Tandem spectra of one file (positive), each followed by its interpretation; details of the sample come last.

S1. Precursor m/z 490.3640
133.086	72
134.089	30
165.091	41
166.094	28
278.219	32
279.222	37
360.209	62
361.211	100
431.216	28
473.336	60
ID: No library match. No confident formula. Precursor loses NH3 to 473.336. It comes off at 14.4 min.

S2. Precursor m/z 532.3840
121.065	32	C8H9O+
133.086	100
147.080	13	C10H11O+
165.091	50	C10H13O2+
177.112	30
209.117	27	C12H17O3+
233.190	42	C16H25O+
277.216	82	C18H29O2+
403.233	33	C20H35O8+ (C8H19N lost)
515.358	12	C28H51O8+ (NH3 lost)
ID: Tentatively CC(C)(C)CC(C)(C)c1ccc(OCCOCCOCCOCCOCCOCCOCCO)cc1 or a related isomer (C28H50O8, [M+NH4]+). It comes off at 13.8 min.
Candidates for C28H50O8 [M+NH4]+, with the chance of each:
CC(C)(C)CC(C)(C)c1ccc(OCCOCCOCCOCCOCCOCCOCCO)cc1 0.44
not listed 0.56

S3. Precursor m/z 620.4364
121.065	22	C8H9O+
131.070	8	C6H11O3+
133.086	100	C6H13O3+
147.080	13	C10H11O+
165.091	30	C10H13O2+
177.112	27	C8H17O4+
209.117	12	C12H17O3+
233.189	43	C16H25O+
277.216	82	C18H29O2+
321.242	9	C20H33O3+
ID: Tentatively CCCCCCCCc1ccc(OCCOCCOCCOCCOCCOCCOCCOCCOCCO)cc1 or a related isomer (C32H58O10, [M+NH4]+). It comes off at 13.3 min.
Candidates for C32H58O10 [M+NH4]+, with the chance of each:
Igepal CA, CC(C)(C)CC(C)(C)c1ccc(OCCOCCOCCOCCOCCOCCOCCOCCOCCO)cc1 0.30
CCCCCCCCc1ccc(OCCOCCOCCOCCOCCOCCOCCOCCOCCO)cc1 0.14
not listed 0.56

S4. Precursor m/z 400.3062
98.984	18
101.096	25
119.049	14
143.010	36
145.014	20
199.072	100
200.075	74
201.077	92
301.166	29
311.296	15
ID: Tentative composition C22H42NO5+. This scan alone may not settle the call. Some main peaks are unassigned, so the spectrum may be mixed. It comes off at 14.7 min.

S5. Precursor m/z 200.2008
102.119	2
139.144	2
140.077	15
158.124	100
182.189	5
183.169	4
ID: Tentative composition C12H26NO+. Some main peaks are unassigned, so the spectrum may be mixed. It comes off at 13.3 min.

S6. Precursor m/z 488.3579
121.065	43	C8H9O+
133.086	100
147.080	12	C10H11O+
165.091	71	C10H13O2+
177.112	30
209.117	31	C12H17O3+
233.190	38	C16H25O+
277.216	77
359.206	77	C18H31O7+ (C8H19N lost)
471.331	18	C26H47O7+ (NH3 lost)
ID: Tentatively CC(C)(C)CC(C)(C)c1ccc(OCCOCCOCCOCCOCCOCCO)cc1 or a related isomer (C26H46O7, [M+NH4]+). Likely class: Benzene and substituted derivatives. It comes off at 14.0 min.
Candidates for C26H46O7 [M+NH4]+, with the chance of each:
CC(C)(C)CC(C)(C)c1ccc(OCCOCCOCCOCCOCCOCCO)cc1 0.42
not listed 0.58

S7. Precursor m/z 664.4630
121.065	19	C8H9O+
131.070	8	C6H11O3+
133.086	100	C6H13O3+
147.080	15	C10H11O+
165.091	26	C10H13O2+
177.112	26	C8H17O4+
209.117	10	C12H17O3+
233.189	45	C16H25O+
259.205	8	C18H27O+
277.216	81	C18H29O2+
ID: Tentatively Oxtoxynol-10, CC(C)(C)CC(C)(C)c1ccc(OCCOCCOCCOCCOCCOCCOCCOCCOCCOCCO)cc1 or a related isomer (C34H62O11, [M+NH4]+). It comes off at 13.2 min.
Candidates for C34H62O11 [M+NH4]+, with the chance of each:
Oxtoxynol-10, CC(C)(C)CC(C)(C)c1ccc(OCCOCCOCCOCCOCCOCCOCCOCCOCCOCCO)cc1 0.32
CCCCCCCCc1ccc(OCCOCCOCCOCCOCCOCCOCCOCCOCCOCCO)cc1 0.09
CCCCCC(C)(C)c1ccc(OCCOCCOCCOCCOCCOCCOCCOCCOCCOCCO)cc1 0.03
not listed 0.56

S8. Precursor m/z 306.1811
91.054	2	C7H7+
92.057	1
139.050	1	C6H7N2O2+ (C10H17NO lost)
212.237	2
213.240	4
222.123	14	C11H16N3O2+ (C5H8O lost)
223.107	7	C11H15N2O3+ (C5H9N lost)
306.181	100	C16H24N3O3+ (precursor)
ID: Tentative composition C16H24N3O3+. This scan alone may not settle the call. It comes off at 14.1 min.

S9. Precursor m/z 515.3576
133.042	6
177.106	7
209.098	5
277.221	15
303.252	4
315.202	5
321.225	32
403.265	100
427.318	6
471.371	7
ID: The ion is C28H51O8+. This scan alone may not settle the call. Some main peaks are unassigned, so the spectrum may be mixed. It comes off at 14.1 min.

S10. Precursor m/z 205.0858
121.101	35	C9H13+ (C3O3 lost)
135.080	34	C9H11O+ (C3H2O2 lost)
135.116	42
149.059	49	C9H9O2+ (C3H4O lost)
149.132	43
163.111	25
177.091	40	C11H13O2+ (CO lost)
177.127	50
187.111	21
205.086	100	C12H13O3+ (precursor)
ID: Tentative composition C12H13O3+. It comes off at 13.1 min.
Candidates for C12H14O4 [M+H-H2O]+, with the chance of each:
4-(4-ethoxyphenyl)-4-oxobutanoic acid, CCOc1ccc(C(=O)CCC(=O)O)cc1 0.17
not listed 0.83

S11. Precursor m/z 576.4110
121.065	23	C8H9O+
133.086	100	C6H13O3+
147.080	12	C10H11O+
165.091	37	C10H13O2+
177.112	29	C8H17O4+
209.117	16	C12H17O3+
233.189	39	C16H25O+
277.216	83	C18H29O2+
321.242	10
447.258	13	C22H39O9+ (C8H19N lost)
ID: Tentatively Anapoe-X-114, CC(C)(C)CC(C)(C)c1ccc(OCCOCCOCCOCCOCCOCCOCCOCCO)cc1 or a related isomer (C30H54O9, [M+NH4]+). It comes off at 13.6 min.
Candidates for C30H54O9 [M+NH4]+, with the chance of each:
Anapoe-X-114, CC(C)(C)CC(C)(C)c1ccc(OCCOCCOCCOCCOCCOCCOCCOCCO)cc1 0.36
not listed 0.64

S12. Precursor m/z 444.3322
121.065	36	C8H9O+
133.086	56
165.091	51	C10H13O2+
177.112	11
209.117	26	C12H17O3+
227.127	8	C12H19O4+
233.189	18	C16H25O+
277.216	32
315.180	100	C16H27O6+ (C8H19N lost)
427.305	10	C24H43O6+ (NH3 lost)
ID: Tentatively CC(C)(C)CC(C)(C)c1ccc(OCCOCCOCCOCCOCCO)cc1 (C24H42O6, [M+NH4]+). It comes off at 14.3 min.
Candidates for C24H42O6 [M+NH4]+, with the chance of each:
CC(C)(C)CC(C)(C)c1ccc(OCCOCCOCCOCCOCCO)cc1 0.58
CCCCCC(C)(C)c1ccc(OCCOCCOCCOCCOCCO)cc1 0.04
not listed 0.38

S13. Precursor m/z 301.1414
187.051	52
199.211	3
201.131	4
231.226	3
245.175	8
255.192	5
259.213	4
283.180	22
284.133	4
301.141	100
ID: Likely formula C16H22O4 ([M+Na]+, ion C16H22NaO4+). This scan alone may not settle the call. It comes off at 13.7 min.
Candidates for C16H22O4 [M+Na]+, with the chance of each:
Diisobutyl phthalate, CC(C)COC(=O)c1ccccc1C(=O)OCC(C)C 0.30
Dibutyl terephthalate, CCCCOC(=O)c1ccc(C(=O)OCCCC)cc1 0.07
bis(2-methylpropyl) benzene-1,4-dicarboxylate, CC(C)COC(=O)c1ccc(C(=O)OCC(C)C)cc1 0.04
not listed 0.59

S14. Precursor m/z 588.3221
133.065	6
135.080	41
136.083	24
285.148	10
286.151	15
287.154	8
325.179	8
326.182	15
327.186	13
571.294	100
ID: Tentative composition C36H44NO6+. What was isolated is the M+2 isotope of that ion. It comes off at 13.4 min.

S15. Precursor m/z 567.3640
123.117	3	C9H15+
166.159	1
202.107	11	C9H16NO4+
284.185	2	C15H26NO4+
324.216	2
327.227	2
445.253	2
485.285	45
511.300	2	C26H43N2O8+ (C4H8 lost)
567.362	100	C30H51N2O8+ (precursor)
ID: Likely formula C30H50N2O8 ([M+H]+, ion C30H51N2O8+). It comes off at 13.8 min.

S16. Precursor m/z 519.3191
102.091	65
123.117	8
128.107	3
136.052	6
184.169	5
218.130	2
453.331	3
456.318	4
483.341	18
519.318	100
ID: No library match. No confident formula. Precursor loses HCl to 483.341. Fragments with one fitting formula: 123.117 C9H15+. It comes off at 13.1 min.

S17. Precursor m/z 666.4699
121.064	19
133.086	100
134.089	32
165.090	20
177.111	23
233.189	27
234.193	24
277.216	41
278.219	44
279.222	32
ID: Likely formula C34H62O11 ([M+NH4]+, ion C34H66NO11+). What was isolated is the M+2 isotope of that ion. It comes off at 13.2 min.

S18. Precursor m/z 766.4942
103.039	100	C4H7O3+
121.064	9	C8H9O+
133.086	7	C6H13O3+
147.065	11	C6H11O4+
147.080	7	C10H11O+
165.091	9	C10H13O2+
233.189	22	C16H25O+
235.117	5	C10H19O6+
259.205	3
277.216	30	C18H29O2+
ID: Tentatively CCCCCCCCc1ccc(OCCOCCOCCOCCOCCOCCOCCOCCOCCOCCOCCOCC(=O)O)cc1 or a related isomer (C38H68O14, [M+NH4]+). It comes off at 14.5 min.
Candidates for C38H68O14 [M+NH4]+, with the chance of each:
CCCCCCCCc1ccc(OCCOCCOCCOCCOCCOCCOCCOCCOCCOCCOCCOCC(=O)O)cc1 0.20
CC(C)(C)CC(C)(C)c1ccc(OCCOCCOCCOCCOCCOCCOCCOCCOCCOCCOCCOCC(=O)O)cc1 (in silico) 0.13
not listed 0.67

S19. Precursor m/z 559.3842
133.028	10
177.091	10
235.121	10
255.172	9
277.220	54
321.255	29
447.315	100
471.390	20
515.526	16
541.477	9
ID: The ion is C30H55O9+. This scan alone may not settle the call. It comes off at 13.8 min.

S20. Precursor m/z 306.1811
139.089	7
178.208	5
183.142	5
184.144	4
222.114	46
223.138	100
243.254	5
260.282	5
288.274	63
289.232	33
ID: Tentative composition C16H24N3O3+. This scan alone may not settle the call. It comes off at 13.1 min.

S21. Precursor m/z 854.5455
103.039	100	C4H7O3+
121.064	7	C8H9O+
133.085	7	C6H13O3+
147.065	9	C6H11O4+
147.080	7	C10H11O+
149.095	3
165.090	7	C10H13O2+
233.189	21	C16H25O+
235.117	3
277.215	24	C18H29O2+
ID: Tentatively CCCCCCCCc1ccc(OCCOCCOCCOCCOCCOCCOCCOCCOCCOCCOCCOCCOCCOCC(=O)O)cc1 or a related isomer (C42H76O16, [M+NH4]+). It comes off at 14.1 min.
Candidates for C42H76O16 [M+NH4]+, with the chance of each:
CCCCCCCCc1ccc(OCCOCCOCCOCCOCCOCCOCCOCCOCCOCCOCCOCCOCCOCC(=O)O)cc1 0.30
CC(C)(C)CC(C)(C)c1ccc(OCCOCCOCCOCCOCCOCCOCCOCCOCCOCCOCCOCCOCCOCC(=O)O)cc1 (in silico) 0.12
not listed 0.58

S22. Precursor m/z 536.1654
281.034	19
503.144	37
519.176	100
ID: Reads as siloxane background ion. This scan alone may not settle the call. It comes off at 14.6 min.

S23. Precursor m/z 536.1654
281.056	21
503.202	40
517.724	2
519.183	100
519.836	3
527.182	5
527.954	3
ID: Reads as siloxane background ion. This scan alone may not settle the call. It comes off at 13.5 min.

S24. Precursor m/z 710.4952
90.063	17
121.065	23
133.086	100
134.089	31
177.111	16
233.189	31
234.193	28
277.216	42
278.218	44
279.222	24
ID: Tentative composition C36H70NO12+. What was isolated is the M+2 isotope of that ion. It comes off at 13.1 min.

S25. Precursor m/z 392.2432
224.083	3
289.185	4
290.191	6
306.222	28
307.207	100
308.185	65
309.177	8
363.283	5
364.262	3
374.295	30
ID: Tentative composition C22H34NO5+. This scan alone may not settle the call. It comes off at 13.2 min.

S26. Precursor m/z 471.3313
121.064	100	C8H9O+
133.086	96
147.080	26	C10H11O+
149.096	6	C10H13O+
165.090	81	C10H13O2+
177.112	16
209.117	21	C12H17O3+
233.189	73	C16H25O+
277.216	75	C18H29O2+ (C8H18O5 lost)
359.205	9	C18H31O7+ (C8H16 lost)
ID: Tentatively CC(C)(C)CC(C)(C)c1ccc(OCCOCCOCCOCCOCCOCCO)cc1 or a related isomer (C26H46O7, [M+H]+). Likely class: Benzene and substituted derivatives. It comes off at 14.3 min.
Candidates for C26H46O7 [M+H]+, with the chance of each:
CC(C)(C)CC(C)(C)c1ccc(OCCOCCOCCOCCOCCOCCO)cc1 0.48
not listed 0.52

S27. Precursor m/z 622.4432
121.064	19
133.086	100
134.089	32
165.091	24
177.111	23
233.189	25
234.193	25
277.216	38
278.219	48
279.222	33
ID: Likely formula C32H58O10 ([M+NH4]+, ion C32H62NO10+). What was isolated is the M+2 isotope of that ion. It comes off at 13.4 min.

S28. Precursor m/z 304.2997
91.054	7	C7H7+
92.058	1
212.237	10	C14H30N+ (C7H8 lost)
213.240	2
304.299	100	C21H38N+ (precursor)
ID: Tentatively Benzododecinium, CCCCCCCCCCCC[N+](C)(C)Cc1ccccc1 or a related isomer (C21H38N, [M]+). It comes off at 14.4 min.
Candidates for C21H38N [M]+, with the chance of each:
Benzododecinium, CCCCCCCCCCCC[N+](C)(C)Cc1ccccc1 0.62
not listed 0.38

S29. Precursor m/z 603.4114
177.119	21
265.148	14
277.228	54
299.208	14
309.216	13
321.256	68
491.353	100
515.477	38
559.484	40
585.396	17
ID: Tentative composition C32H59O10+. This scan alone may not settle the call. Some main peaks are unassigned, so the spectrum may be mixed. It comes off at 13.6 min.

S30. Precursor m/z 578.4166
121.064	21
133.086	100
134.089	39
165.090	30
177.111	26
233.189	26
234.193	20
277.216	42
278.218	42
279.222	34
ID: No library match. No confident formula. It comes off at 13.7 min.

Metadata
Sample origin: Homo sapiens
Instrument: LTQ Orbitrap Velos
Sample metadata: treatment: icMERS-CoV infection; method: lipidomics LC-MS/MS, HSST3 column, positive mode; material: primary lung fibroblasts; time: 48 h
Project: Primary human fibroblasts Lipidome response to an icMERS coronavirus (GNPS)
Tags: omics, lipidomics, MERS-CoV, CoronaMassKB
